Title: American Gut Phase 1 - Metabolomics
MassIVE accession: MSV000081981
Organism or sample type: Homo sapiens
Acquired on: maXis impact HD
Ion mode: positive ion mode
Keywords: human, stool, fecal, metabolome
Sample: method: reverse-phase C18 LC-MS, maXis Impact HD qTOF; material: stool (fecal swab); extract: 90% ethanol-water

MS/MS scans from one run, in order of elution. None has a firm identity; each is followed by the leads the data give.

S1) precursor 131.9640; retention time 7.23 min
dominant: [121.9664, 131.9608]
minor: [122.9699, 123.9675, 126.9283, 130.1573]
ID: Reads as inorganic or metal-containing ion.

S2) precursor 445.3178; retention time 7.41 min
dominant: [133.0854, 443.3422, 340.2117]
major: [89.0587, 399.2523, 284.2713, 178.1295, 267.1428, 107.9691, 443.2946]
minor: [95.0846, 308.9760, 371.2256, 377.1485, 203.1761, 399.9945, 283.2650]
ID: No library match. No formula scored well. Precursor loses C6H10O5 to 283.2650. Fragments with one fitting formula: 95.0846 C7H11+, 89.0587 C4H9O2+.

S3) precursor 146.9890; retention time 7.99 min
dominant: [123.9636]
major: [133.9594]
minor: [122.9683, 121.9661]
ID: Reads as inorganic or metal-containing ion.

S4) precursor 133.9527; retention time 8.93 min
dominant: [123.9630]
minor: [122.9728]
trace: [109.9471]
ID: Reads as inorganic or metal-containing ion.

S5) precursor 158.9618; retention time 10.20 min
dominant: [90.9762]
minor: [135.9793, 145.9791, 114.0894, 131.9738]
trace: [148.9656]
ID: Reads as inorganic or metal-containing ion.

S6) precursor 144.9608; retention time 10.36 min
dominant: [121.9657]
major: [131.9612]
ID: Reads as inorganic or metal-containing ion.

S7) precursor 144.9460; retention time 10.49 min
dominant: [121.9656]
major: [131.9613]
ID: Reads as inorganic or metal-containing ion.
